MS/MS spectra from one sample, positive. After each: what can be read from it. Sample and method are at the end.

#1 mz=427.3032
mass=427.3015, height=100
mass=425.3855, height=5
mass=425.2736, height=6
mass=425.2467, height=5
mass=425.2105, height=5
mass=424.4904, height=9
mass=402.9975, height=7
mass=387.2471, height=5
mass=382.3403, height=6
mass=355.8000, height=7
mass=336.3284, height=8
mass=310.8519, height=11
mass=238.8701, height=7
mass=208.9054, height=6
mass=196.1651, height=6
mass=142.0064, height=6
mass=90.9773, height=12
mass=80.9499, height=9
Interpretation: No annotation. Retention 13.3 min.

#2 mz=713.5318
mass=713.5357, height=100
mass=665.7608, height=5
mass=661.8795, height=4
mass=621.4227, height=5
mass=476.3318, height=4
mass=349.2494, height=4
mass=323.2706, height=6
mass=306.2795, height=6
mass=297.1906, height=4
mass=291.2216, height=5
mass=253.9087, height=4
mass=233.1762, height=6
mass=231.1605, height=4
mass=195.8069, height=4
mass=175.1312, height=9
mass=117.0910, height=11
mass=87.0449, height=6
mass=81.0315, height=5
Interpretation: Best ion formula, uncertain: C42H74NaO7+. Another ion of the same compound would help confirm this. Retention 11.2 min.

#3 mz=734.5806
mass=716.5204, height=5
mass=574.5399, height=6 "C34H72NO5+"
mass=573.5283, height=41 "C38H69O3+"
mass=572.5284, height=100 "C34H70NO5+"
mass=555.5158, height=22 "C38H67O2+"
mass=554.5138, height=41 "C34H68NO4+"
mass=537.5056, height=5 "C38H65O+"
mass=536.5000, height=8 "C34H66NO3+"
mass=518.4926, height=9
mass=313.2704, height=7
mass=300.2906, height=6 "C18H38NO2+"
mass=283.2783, height=7
mass=282.2824, height=17
mass=273.2613, height=6
mass=265.2624, height=7
mass=264.2665, height=6
mass=262.1775, height=6
mass=204.1526, height=7
Interpretation: Ion C40H80NO10+, likely [M+H]+ of C40H79NO10; structure open. Confidence 0.98. Retention 11.6 min.

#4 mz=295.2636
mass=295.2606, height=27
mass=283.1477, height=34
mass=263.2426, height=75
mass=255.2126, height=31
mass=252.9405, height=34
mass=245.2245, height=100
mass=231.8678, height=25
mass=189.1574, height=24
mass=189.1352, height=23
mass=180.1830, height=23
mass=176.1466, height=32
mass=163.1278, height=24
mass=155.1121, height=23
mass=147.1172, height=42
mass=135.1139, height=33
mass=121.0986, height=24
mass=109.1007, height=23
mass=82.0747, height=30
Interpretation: Ion formula C19H35O2+; adduct and structure open. Much of the strong signal is not assigned to this ion. Retention 11.1 min.

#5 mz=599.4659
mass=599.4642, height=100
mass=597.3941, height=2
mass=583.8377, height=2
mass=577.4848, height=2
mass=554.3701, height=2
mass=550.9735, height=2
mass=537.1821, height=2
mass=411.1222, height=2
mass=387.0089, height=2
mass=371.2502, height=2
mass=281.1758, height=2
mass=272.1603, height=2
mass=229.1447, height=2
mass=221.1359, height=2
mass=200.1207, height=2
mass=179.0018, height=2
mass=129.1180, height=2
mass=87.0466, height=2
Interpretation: Best ion formula, uncertain: C36H64NaO5+. Another ion of the same compound would help confirm this. Retention 12.5 min.

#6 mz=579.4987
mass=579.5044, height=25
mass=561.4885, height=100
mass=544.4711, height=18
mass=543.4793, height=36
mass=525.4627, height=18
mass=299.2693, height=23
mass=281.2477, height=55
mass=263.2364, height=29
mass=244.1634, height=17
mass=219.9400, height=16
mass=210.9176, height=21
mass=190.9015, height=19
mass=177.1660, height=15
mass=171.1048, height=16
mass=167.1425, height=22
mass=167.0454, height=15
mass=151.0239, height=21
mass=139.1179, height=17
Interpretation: Ion formula C36H67O5+; adduct and structure open. Much of the strong signal is not assigned to this ion. Retention 12.2 min.

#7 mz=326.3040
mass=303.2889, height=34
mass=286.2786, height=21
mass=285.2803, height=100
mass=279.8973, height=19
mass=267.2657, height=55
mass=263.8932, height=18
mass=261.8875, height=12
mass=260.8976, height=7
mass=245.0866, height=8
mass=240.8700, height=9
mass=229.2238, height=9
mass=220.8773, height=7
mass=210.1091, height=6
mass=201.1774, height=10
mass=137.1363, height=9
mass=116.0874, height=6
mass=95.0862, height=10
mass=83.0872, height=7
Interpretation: Best ion formula, uncertain: C20H40NO2+. Retention 11.0 min.

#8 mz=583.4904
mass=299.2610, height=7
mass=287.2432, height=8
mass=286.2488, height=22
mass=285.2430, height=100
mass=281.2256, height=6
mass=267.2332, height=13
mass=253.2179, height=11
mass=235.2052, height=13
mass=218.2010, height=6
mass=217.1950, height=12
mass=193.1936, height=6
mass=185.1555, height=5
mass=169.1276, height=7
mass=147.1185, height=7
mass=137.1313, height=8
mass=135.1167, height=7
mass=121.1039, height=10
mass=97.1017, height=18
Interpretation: Low-mass fragments fit 135.1167 C10H15+, 97.1017 C7H13+. Retention 11.1 min.

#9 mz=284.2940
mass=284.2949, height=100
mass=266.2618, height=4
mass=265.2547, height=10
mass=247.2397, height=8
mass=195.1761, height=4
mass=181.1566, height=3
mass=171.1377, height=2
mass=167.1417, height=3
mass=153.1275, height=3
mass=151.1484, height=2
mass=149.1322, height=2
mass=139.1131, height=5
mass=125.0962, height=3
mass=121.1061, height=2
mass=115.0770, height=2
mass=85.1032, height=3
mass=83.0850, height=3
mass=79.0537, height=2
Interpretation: Best ion formula, uncertain: C18H38NO+. This scan alone may not settle the call. Retention 10.2 min.

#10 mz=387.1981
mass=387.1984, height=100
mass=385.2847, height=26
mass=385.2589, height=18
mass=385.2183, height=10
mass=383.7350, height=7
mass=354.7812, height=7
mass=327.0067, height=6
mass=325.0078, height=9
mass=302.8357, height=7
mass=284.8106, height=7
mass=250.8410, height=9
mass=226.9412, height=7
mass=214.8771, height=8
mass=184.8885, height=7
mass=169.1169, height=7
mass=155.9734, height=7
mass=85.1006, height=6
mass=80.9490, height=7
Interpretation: Low-mass fragments fit 85.1006 C6H13+. Retention 13.0 min.

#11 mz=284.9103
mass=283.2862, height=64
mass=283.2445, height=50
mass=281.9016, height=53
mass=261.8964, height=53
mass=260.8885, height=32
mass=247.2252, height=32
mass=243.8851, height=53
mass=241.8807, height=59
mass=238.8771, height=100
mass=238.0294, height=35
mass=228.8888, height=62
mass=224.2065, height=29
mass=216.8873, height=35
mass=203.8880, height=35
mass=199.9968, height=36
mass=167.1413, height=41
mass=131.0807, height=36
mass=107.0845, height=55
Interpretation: Unassigned. Retention 10.5 min.

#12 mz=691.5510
mass=656.5347, height=3
mass=655.5319, height=3
mass=655.4838, height=3
mass=638.5226, height=7
mass=637.5157, height=5 "C42H69O4+ (3 H2O lost)"
mass=373.2742, height=14 "C24H37O3+"
mass=356.2661, height=21
mass=355.2631, height=100 "C24H35O2+"
mass=283.2604, height=3
mass=265.2654, height=3
mass=245.1511, height=3
mass=227.1818, height=3
mass=211.1450, height=5
mass=199.1492, height=3
mass=196.1333, height=3
mass=185.1339, height=3
mass=161.1318, height=8 "C12H17+"
mass=136.1264, height=3
Interpretation: Ion C42H75O7+, likely [M+H]+ of C42H74O7; structure open. Confidence 0.85. Retention 11.3 min.
Chance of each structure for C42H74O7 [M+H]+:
- CCCCCCC(O)CCCCCCCCCCC(=O)OC1CCC2(C)C(C1)CC(O)C1C2CC(O)C2(C)C(C(C)CCC(=O)O)CCC12 (in silico): 13%
- CC(CCC(=O)OCCCCCCCCCCCCCCCCCC(=O)O)C1CCC2C3C(O)CC4CC(O)CCC4(C)C3CC(O)C12C (in silico): 6%
- something else: 81%

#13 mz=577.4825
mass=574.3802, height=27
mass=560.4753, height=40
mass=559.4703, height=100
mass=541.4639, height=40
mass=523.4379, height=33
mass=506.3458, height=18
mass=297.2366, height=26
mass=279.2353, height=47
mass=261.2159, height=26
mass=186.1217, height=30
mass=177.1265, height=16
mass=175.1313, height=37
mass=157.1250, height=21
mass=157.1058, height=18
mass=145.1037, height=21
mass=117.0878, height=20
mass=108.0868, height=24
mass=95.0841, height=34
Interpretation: Mass differences fit H2O to 559.4703, 2 H2O to 541.4639. Retention 12.5 min.

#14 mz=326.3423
mass=326.3411, height=10 "C21H44NO+ precursor"
mass=286.2995, height=3
mass=285.2957, height=16
mass=284.3368, height=3
mass=284.2963, height=100 "C18H38NO+ (C3H6 lost)"
mass=261.8867, height=3
mass=233.9011, height=3
mass=228.8982, height=2
mass=216.8906, height=3
mass=97.1037, height=2
Interpretation: Best ion formula, uncertain: C21H44NO+. This scan alone may not settle the call. Confidence 0.81. Retention 11.5 min.

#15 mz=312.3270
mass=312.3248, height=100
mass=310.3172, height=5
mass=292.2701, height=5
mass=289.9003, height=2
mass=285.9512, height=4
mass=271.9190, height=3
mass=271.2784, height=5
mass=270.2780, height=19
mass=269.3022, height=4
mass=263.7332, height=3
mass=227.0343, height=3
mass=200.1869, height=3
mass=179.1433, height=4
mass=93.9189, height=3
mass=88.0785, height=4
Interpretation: Ion formula C20H42NO+; adduct and structure open. Retention 10.8 min.

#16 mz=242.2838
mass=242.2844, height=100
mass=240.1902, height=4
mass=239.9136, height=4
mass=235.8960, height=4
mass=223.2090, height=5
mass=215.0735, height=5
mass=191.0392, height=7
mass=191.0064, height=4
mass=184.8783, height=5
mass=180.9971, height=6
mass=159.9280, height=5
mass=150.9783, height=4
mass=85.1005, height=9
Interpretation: Ion formula C16H36N+; adduct and structure open. Retention 10.3 min.

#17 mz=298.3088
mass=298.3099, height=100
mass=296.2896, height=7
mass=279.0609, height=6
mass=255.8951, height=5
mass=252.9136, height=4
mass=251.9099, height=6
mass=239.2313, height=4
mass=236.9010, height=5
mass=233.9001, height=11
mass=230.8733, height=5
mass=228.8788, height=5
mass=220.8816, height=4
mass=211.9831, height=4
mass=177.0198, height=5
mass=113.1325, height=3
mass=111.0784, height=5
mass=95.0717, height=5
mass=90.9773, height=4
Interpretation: Best ion formula, uncertain: C19H40NO+. This scan alone may not settle the call. Retention 11.6 min.

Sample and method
Sample origin: Mus musculus
Instrument: Bruker impact HD (Q-TOF)
Preparation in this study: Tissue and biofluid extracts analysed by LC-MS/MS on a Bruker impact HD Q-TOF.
Time: embryonic day 17.5
Treatment: poly(I:C) (maternal immune stimulation)
Data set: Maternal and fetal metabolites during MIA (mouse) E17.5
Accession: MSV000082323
